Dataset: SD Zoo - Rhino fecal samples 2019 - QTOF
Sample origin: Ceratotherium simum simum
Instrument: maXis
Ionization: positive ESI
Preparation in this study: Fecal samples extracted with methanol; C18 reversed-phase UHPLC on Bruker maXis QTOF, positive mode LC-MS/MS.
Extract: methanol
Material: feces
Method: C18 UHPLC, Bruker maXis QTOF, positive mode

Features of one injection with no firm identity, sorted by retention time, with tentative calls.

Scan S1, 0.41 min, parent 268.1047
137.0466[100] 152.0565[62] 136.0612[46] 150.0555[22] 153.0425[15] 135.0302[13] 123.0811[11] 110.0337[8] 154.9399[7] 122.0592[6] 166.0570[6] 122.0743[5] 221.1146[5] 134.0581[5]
Tentatively Adenosine, Nc1ncnc2c1ncn2C1OC(CO)C(O)C1O (C10H13N5O4, [M+H]+). Likely class: Purine nucleosides.
Peak formulas, by exact mass: 110.0337 = C4H4N3O+; 122.0592 = C7H8NO+; 135.0302 = C5H3N4O+; 136.0612 = C5H6N5+; 150.0555 = C8H8NO2+; 152.0565 = C5H6N5O+
Candidates for C10H13N5O4 [M+H]+, with the chance of each: Adenosine, Nc1ncnc2c1ncn2C1OC(CO)C(O)C1O, p=0.64; 2'-Deoxyguanosine, N=c1nc(O)c2ncn(C3CC(O)C(CO)O3)c2[nH]1, p=0.03; other, p=0.33

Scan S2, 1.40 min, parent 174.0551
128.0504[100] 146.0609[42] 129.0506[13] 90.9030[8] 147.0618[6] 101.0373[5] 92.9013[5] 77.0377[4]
Tentatively 2-quinolinecarboxylic acid, O=C(O)c1ccc2ccccc2n1 (C10H7NO2, [M+H]+).
Peak formulas, by exact mass: 101.0373 = C8H5+; 128.0504 = C9H6N+; 146.0609 = C9H8NO+
Candidates for C10H7NO2 [M+H]+, with the chance of each: 2-quinolinecarboxylic acid, O=C(O)c1ccc2ccccc2n1, p=0.64; other, p=0.36

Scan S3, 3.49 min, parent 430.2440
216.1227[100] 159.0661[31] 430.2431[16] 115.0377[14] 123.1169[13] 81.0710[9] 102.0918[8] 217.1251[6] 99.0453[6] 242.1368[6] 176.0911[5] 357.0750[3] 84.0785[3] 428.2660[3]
[M+H]+ of C21H35NO8, probably COC(=O)CCC(=O)OCCN1C(C)(C)CC(OC(=O)CCC(=O)OC)CC1(C)C. Likely class: Carboxylic acids and derivatives.
Peak formulas, by exact mass: 81.0710 = C6H9+; 102.0918 = C5H12NO+; 115.0377 = C5H7O3+; 123.1169 = C9H15+; 159.0661 = C7H11O4+; 176.0911 = C7H14NO4+; 216.1227 = C10H18NO4+; 242.1368 = C12H20NO4+; 430.2431 = C21H36NO8+ (precursor)
Candidates for C21H35NO8 [M+H]+, with the chance of each: COC(=O)CCC(=O)OCCN1C(C)(C)CC(OC(=O)CCC(=O)OC)CC1(C)C, p=0.78; other, p=0.22

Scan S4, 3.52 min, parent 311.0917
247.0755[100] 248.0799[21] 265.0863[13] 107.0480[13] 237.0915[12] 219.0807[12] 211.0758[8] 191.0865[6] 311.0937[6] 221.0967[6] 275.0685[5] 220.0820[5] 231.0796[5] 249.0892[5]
Likely formula C18H14O5 ([M+H]+, ion C18H15O5+).
Peak formulas, by exact mass: 107.0480 = C7H7O+; 191.0865 = C15H11+; 211.0758 = C14H11O2+; 219.0807 = C16H11O+; 221.0967 = C16H13O+; 231.0796 = C17H11O+; 237.0915 = C16H13O2+; 247.0755 = C17H11O2+; 249.0892 = C17H13O2+; 265.0863 = C17H13O3+; 275.0685 = C18H11O3+; 311.0937 = C18H15O5+ (precursor)

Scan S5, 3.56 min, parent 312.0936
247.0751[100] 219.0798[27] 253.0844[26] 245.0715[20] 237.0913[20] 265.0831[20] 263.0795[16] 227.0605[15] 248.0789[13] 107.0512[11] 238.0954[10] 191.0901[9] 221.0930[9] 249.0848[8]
Best ion formula, uncertain: C18H15O5+. The selected precursor is its M+1 isotope peak.

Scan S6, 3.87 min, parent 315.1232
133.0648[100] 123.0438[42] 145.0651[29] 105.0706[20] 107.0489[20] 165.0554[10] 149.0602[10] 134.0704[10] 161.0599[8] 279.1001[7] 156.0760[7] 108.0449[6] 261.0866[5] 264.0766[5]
Tentatively 6-Hydroxyenterolactone, O=C1OCC(Cc2cccc(O)c2)C1Cc1cc(O)ccc1O or a related isomer (C18H18O5, [M+H]+). Likely class: Furanoid lignans.
Peak formulas, by exact mass: 105.0706 = C8H9+; 107.0489 = C7H7O+; 133.0648 = C9H9O+; 145.0651 = C10H9O+; 149.0602 = C9H9O2+; 161.0599 = C10H9O2+; 165.0554 = C9H9O3+; 279.1001 = C18H15O3+
Candidates for C18H18O5 [M+H]+, with the chance of each: 5-Hydroxyenterolactone, O=C1OCC(Cc2cccc(O)c2)C1Cc1cc(O)cc(O)c1, p=0.26; 4'-Hydroxyenterolactone, O=C1OCC(Cc2ccc(O)c(O)c2)C1Cc1cccc(O)c1, p=0.10; 4-Hydroxyenterolactone, O=C1OCC(Cc2cccc(O)c2)C1Cc1ccc(O)c(O)c1, p=0.08; 6'-Hydroxyenterolactone, O=C1OCC(Cc2cc(O)ccc2O)C1Cc1cccc(O)c1, p=0.04; 6-Hydroxyenterolactone, O=C1OCC(Cc2cccc(O)c2)C1Cc1cc(O)ccc1O, p=0.04; other, p=0.48

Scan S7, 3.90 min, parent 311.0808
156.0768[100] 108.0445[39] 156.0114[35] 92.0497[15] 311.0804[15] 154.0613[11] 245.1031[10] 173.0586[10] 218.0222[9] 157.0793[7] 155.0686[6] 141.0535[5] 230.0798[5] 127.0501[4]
[M+H]+ of C12H14N4O4S, probably Sulfadimethoxine, COc1cc(NS(=O)(=O)c2ccc(N)cc2)nc(OC)n1. Likely class: Benzene and substituted derivatives.
Peak formulas, by exact mass: 92.0497 = C6H6N+; 108.0445 = C6H6NO+; 141.0535 = C7H9O3+; 154.0613 = C6H8N3O2+; 156.0114 = C6H6NO2S+; 156.0768 = C6H10N3O2+; 218.0222 = C6H8N3O4S+; 245.1031 = C12H13N4O2+; 311.0804 = C12H15N4O4S+ (precursor)
Candidates for C12H14N4O4S [M+H]+, with the chance of each: Sulfadimethoxine, COc1cc(NS(=O)(=O)c2ccc(N)cc2)nc(OC)n1, p=0.79; sulphamoprine, COc1cc(OC)nc(NS(=O)(=O)c2ccc(N)cc2)n1, p=0.09; Sulfadoxine, COc1ncnc(NS(=O)(=O)c2ccc(N)cc2)c1OC, p=0.05; other, p=0.07

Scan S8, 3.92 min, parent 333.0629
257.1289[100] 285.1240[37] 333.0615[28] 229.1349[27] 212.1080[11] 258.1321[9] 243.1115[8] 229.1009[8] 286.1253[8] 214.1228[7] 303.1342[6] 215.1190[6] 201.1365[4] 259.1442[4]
The ion is C12H14N4NaO4S+. Another ion of the same compound would help confirm this. Some main peaks are unassigned, so the spectrum may be mixed.

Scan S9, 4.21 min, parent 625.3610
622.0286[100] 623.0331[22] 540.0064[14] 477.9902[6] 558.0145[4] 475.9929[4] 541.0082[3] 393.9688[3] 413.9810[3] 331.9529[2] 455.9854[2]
The ion is C34H49N4O7+. A better scan would help confirm this. Some main peaks are unassigned, so the spectrum may be mixed.

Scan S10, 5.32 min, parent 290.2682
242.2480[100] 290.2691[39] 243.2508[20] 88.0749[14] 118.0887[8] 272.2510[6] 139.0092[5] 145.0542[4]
The ion is C16H36NO3+. A better scan would help confirm this.
Peak formulas, by exact mass: 88.0749 = C4H10NO+; 242.2480 = C15H32NO+; 290.2691 = C16H36NO3+ (precursor)
Candidates for C16H35NO3 [M+H]+, with the chance of each: N,N-bis(2-hydroxyethyl)dodecan-1-amine oxide, CCCCCCCCCCCC[N+]([O-])(CCO)CCO, p=0.30; other, p=0.70

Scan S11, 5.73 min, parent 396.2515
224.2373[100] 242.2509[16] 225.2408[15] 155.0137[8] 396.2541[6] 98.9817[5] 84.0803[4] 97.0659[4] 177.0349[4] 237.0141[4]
Likely formula C18H38NO6P ([M+H]+, ion C18H39NO6P+).
Peak formulas, by exact mass: 84.0803 = C5H10N+; 97.0659 = C6H9O+; 224.2373 = C15H30N+; 396.2541 = C18H39NO6P+ (precursor)

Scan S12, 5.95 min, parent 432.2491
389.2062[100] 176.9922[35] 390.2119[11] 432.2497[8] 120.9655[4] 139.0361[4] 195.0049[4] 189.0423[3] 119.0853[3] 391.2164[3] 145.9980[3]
Likely the lipid LPE O-14:1 (C19H40NO6P, [M+Na]+).
Peak formulas, by exact mass: 176.9922 = C3H7NaO5P+; 389.2062 = C17H35NaO6P+; 432.2497 = C19H40NNaO6P+ (precursor)

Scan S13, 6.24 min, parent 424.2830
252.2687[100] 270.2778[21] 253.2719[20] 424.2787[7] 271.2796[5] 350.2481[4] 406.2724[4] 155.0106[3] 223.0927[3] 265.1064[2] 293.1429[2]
Likely formula C20H42NO6P ([M+H]+, ion C20H43NO6P+). Likely class: Glycerophospholipids.
Peak formulas, by exact mass: 252.2687 = C17H34N+; 270.2778 = C17H36NO+; 406.2724 = C20H41NO5P+; 424.2787 = C20H43NO6P+ (precursor)

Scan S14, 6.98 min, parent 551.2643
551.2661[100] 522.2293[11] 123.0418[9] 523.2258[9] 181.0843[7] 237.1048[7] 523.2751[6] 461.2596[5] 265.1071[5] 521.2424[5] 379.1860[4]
Likely formula C33H34N4O4 ([M+H]+, ion C33H35N4O4+). Likely class: Tetrapyrroles and derivatives. A better scan would help confirm this.
Peak formulas, by exact mass: 265.1071 = C15H13N4O+; 461.2596 = C32H33N2O+; 551.2661 = C33H35N4O4+ (precursor)
Candidates for C33H34N4O4 [M+H]+, with the chance of each: CCCC1=C(C)c2cc3nc(cc4[nH]c(cc5[nH]c6c(c1n2)C(=O)OC(=O)c6c5C)C(CC)C4C)C(C(C)=O)=C3C, p=0.12; CCC1=C(C)C2=NC1=CC1=NC3=C(C(=O)OC(=O)C3=C1C)C1=NC(=CC3=NC(=C2)C(CC)=C3C)C(C)C1CCCO (in silico), p=0.03; other, p=0.85

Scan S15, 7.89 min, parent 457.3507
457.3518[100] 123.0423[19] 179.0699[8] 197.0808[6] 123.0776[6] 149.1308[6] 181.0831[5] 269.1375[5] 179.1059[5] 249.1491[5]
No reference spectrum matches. Ranked ion formulas (unconfirmed): C24H50NaO6+ (score 0.12, explains 90%).
